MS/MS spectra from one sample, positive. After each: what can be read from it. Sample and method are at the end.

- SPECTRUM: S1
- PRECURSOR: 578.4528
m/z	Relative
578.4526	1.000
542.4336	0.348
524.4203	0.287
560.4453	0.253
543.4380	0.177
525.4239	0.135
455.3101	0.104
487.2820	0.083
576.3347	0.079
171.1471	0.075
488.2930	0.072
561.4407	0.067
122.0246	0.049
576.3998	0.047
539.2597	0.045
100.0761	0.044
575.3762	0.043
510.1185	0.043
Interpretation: Ion formula probably C33H60N3O5+. A better scan would help confirm this. Observed at 265 s.

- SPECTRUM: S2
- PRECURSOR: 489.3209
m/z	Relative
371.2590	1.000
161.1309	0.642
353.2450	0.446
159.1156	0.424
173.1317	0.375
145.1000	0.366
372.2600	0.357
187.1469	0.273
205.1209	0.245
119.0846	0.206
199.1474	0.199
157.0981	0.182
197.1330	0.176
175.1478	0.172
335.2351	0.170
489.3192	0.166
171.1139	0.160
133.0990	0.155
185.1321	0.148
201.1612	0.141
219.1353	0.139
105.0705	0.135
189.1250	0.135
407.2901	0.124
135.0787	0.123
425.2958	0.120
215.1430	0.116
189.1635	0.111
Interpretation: Likely formula C29H44O6 ([M+H]+, ion C29H45O6+). A better scan would help confirm this. Observed at 268 s.
Possible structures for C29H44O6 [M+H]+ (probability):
- 23% CC1(C)CCC2(C(=O)O)CCC3=C(CCC4C3(C)CCC3C4(C)CC(O)C(O)C3(C)C(=O)O)C2C1
- 77% none of these

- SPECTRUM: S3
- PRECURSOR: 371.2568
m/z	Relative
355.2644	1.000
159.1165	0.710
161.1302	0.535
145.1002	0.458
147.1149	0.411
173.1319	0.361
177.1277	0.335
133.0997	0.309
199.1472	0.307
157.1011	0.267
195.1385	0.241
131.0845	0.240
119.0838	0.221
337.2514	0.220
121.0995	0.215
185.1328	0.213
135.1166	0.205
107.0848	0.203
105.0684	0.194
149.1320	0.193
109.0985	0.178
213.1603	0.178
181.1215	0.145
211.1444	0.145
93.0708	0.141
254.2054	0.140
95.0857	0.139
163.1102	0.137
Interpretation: The ion is C24H35O3+. Observed at 297 s.
Possible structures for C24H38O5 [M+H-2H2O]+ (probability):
- 10% CC(CCC(=O)O)C1CCC2C3C(O)C(=O)C4CC(O)CCC4(C)C3CCC12C
- 90% none of these

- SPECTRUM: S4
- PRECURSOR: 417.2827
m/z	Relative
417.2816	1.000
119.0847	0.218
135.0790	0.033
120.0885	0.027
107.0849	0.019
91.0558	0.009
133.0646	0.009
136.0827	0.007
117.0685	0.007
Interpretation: Ion formula probably C20H42NaO7+. This ion alone may not settle the call. Observed at 348 s.

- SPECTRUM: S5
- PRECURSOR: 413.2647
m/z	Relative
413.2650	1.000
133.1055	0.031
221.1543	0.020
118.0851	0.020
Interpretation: Ion formula probably C24H38NaO4+. Observed at 327 s.

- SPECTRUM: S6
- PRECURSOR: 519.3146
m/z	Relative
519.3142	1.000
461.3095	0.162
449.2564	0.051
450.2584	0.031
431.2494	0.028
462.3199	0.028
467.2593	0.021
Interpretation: Ion formula probably C25H44N4NaO6+. A better scan would help confirm this. Observed at 355 s.

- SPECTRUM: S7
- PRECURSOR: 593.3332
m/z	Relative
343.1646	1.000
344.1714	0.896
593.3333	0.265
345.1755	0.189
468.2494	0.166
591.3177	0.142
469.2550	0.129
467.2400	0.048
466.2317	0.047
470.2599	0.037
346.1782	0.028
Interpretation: Likely formula C33H44N4O6 ([M+H]+, ion C33H45N4O6+). Observed at 249 s.
Possible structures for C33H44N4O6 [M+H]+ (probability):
- 12% CCC1=C(C)C(=O)NC1CC1=NC(=Cc2[nH]c(CC3NC(=O)C(CC)C3C)c(C)c2CCC(=O)O)C(CCC(=O)O)=C1C (in silico)
- 4% CCC=C(C)C(Cc1[nH]c(C=C2N=C(CC3NC(=O)C(C)=C3CC)C(C)=C2CCC(=O)O)c(CCC(=O)O)c1C)NC=O
- 84% none of these

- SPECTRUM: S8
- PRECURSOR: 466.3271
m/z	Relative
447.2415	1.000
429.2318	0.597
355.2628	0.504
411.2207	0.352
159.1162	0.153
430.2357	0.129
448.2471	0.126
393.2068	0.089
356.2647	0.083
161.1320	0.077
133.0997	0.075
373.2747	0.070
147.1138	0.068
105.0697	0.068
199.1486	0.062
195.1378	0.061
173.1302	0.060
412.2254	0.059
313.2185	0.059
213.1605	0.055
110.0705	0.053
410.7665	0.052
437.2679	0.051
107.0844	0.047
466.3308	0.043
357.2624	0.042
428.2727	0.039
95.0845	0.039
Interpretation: The ion is C25H44N3O5+. A better scan would help confirm this. Much of the strong signal is not assigned to this ion. Observed at 287 s.

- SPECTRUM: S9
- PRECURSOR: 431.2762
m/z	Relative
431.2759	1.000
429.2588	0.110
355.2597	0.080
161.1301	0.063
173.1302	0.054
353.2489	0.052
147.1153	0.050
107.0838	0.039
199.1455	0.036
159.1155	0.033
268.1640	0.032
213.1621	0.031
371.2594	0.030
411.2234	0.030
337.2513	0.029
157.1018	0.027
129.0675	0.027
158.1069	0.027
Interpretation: The ion is C24H40NaO5+. Observed at 298 s.

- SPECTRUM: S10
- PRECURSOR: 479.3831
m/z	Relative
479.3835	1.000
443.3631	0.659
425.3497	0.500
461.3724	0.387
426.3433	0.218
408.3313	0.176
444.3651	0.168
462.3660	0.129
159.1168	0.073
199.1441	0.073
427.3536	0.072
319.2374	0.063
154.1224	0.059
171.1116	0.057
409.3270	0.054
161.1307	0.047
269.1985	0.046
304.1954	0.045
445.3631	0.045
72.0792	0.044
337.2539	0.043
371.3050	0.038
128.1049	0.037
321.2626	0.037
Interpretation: Likely Putrescine-CA, CC(CCC(=O)NCCCCN)C1CCC2C3C(O)CC4CC(O)CCC4(C)C3CC(O)C12C or a close isomer (C28H50N2O4, [M+H]+). Likely class: Steroids and steroid derivatives. Observed at 262 s.
Possible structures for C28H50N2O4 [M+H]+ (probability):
- 47% Putrescine-CA, CC(CCC(=O)NCCCCN)C1CCC2C3C(O)CC4CC(O)CCC4(C)C3CC(O)C12C
- 3% CC(CCC(=O)NCCCCN)C1CCC2C3C(O)C(O)C4CC(O)CCC4(C)C3CCC12C (in silico)
- 50% none of these

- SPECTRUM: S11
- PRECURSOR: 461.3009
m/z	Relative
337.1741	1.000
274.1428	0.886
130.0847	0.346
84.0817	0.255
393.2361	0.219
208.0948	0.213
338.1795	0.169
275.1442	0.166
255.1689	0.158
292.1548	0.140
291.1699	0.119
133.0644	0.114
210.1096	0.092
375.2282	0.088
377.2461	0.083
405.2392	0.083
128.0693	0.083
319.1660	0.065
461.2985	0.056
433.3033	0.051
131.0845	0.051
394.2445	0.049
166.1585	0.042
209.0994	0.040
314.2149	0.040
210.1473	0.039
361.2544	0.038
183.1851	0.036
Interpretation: Likely formula C26H40N2O5 ([M+H]+, ion C26H41N2O5+). Observed at 299 s.

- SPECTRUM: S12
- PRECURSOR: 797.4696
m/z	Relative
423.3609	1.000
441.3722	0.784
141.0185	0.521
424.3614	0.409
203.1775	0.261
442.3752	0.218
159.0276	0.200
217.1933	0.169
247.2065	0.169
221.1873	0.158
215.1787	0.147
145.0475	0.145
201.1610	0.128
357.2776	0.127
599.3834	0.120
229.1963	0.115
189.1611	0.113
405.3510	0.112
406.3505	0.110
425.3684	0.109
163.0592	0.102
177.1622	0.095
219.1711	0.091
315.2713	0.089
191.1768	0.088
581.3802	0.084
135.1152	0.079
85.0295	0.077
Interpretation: [M+H]+ of C42H68O14; a weak lead is Soyasaponin III, CC1(C)CC(O)C2(C)CCC3(C)C(=CCC4C5(C)CCC(OC6OC(C(=O)O)C(O)C(O)C6OC6OC(CO)C(O)C(O)C6O)C(C)(CO)C5CCC43C)C2C1 or something close to it. Likely class: Prenol lipids. Observed at 323 s.
Possible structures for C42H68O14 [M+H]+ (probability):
- 67% Soyasaponin III, CC1(C)CC(O)C2(C)CCC3(C)C(=CCC4C5(C)CCC(OC6OC(C(=O)O)C(O)C(O)C6OC6OC(CO)C(O)C(O)C6O)C(C)(CO)C5CCC43C)C2C1
- 7% CC1(C)CC2C3=CCC4C5(C)CCC(OC6OC(C(=O)O)C(O)C(O)C6OC6OC(CO)C(O)C(O)C6O)C(C)(CO)C5CCC4(C)C3(C)CCC2(C)CC1O
- 26% none of these

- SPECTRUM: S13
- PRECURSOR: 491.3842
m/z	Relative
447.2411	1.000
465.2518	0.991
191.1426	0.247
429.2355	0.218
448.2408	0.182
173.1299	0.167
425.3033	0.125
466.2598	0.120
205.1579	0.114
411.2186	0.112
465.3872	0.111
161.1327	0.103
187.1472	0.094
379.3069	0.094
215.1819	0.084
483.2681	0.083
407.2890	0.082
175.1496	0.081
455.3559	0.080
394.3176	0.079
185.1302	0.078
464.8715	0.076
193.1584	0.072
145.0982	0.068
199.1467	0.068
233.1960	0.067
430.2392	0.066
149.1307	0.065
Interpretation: No confident match or formula. Observed at 292 s.

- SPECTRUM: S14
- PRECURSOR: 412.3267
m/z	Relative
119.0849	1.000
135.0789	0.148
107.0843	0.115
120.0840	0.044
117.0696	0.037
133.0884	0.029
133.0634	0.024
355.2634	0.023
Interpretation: Tentatively CCCCCCCCOCCOCCOCCOCCOCCOCCO (C20H42O7, [M+NH4]+). Observed at 349 s.
Possible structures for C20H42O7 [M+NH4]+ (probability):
- 54% CCCCCCCCOCCOCCOCCOCCOCCOCCO
- 46% none of these

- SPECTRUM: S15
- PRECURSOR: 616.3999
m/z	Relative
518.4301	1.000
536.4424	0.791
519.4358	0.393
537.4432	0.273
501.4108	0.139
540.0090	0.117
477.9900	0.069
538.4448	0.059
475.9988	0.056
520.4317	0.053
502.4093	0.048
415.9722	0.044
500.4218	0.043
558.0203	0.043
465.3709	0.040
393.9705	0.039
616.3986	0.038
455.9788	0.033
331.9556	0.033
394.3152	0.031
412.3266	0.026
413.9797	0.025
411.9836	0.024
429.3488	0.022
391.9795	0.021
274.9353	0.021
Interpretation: Likely formula C31H57N3O7S ([M+H]+, ion C31H58N3O7S+). Observed at 242 s.
Possible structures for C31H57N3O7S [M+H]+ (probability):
- 11% CC(CCC(=O)NCCCCNCCCN)C1CCC2C3C(O)CC4CC(OS(=O)(=O)O)CCC4(C)C3CC(O)C12C (in silico)
- 5% CC(CCC(=O)NCCCNCCCCN)C1CCC2C3C(O)CC4CC(OS(=O)(=O)O)CCC4(C)C3CC(O)C12C (in silico)
- 5% CC(CCC(=O)NCCCCNCCCN)C1CCC2C3C(OS(=O)(=O)O)CC4CC(O)CCC4(C)C3CC(O)C12C (in silico)
- 79% none of these

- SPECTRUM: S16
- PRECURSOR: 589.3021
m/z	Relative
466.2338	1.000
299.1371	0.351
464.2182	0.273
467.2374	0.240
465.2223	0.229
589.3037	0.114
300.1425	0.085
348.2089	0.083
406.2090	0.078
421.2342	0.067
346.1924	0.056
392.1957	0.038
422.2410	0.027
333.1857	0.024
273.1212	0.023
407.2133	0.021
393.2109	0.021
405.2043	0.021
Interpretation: Likely formula C33H40N4O6 ([M+H]+, ion C33H41N4O6+). Observed at 280 s.
Possible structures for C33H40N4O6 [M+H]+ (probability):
- 13% CC=C1C(=CC2=NC(=Cc3[nH]c(CC4NC(=O)C(CC)=C4C)c(C)c3CCC(=O)O)C(CCC(=O)O)=C2C)NC(=O)C1C (in silico)
- 87% none of these

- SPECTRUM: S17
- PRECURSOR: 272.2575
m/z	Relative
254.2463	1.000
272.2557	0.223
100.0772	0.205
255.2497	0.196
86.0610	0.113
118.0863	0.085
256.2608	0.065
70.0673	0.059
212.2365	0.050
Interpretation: Likely formula C16H33NO2 ([M+H]+, ion C16H34NO2+). Observed at 324 s.
Possible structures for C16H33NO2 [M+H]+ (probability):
- 11% CCCCCCCCCCCCN1CCOC(O)C1 (in silico)
- 89% none of these

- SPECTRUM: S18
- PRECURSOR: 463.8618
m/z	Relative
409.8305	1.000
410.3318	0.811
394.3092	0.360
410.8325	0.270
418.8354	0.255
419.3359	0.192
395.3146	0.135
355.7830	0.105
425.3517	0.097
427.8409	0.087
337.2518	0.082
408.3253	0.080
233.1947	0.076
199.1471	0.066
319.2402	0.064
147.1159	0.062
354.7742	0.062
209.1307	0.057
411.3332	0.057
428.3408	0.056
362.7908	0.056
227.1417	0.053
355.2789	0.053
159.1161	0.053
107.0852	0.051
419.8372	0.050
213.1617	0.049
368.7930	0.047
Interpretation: Neutral losses: 3 H2O to 409.8305. Low-mass fragments fit 159.1161 C12H15+, 147.1159 C11H15+, 107.0852 C8H11+. Observed at 329 s.

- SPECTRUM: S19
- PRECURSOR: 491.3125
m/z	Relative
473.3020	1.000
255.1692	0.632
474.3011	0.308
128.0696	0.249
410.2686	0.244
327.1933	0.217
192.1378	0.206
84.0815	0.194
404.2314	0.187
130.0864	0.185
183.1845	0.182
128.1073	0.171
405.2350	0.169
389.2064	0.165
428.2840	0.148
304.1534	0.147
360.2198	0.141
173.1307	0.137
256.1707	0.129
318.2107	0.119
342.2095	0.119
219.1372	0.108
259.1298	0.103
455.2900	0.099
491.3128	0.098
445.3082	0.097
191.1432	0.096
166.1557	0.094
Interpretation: Ion formula probably C27H43N2O6+. A better scan would help confirm this. Observed at 295 s.

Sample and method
Species: Mus musculus
Mass spectrometer: maXis
Study design: Mice expressing Cre in ChAT or TH neurons were given DREADD stimulation or control injections, and fecal pellets (before and after injection) and cecal content were profiled by metabolomics. The design compares activated versus control mice, across time and gut site.
Treatment: control (no stimulation)
Time: post-injection day 5
Material: fecal pellet
Latitude and longitude as deposited: 34.15 N, 118.14 W
Genotype: ChAT-Cre
Method: C18 UHPLC maXis positive
Extract: 50% methanol
Dataset: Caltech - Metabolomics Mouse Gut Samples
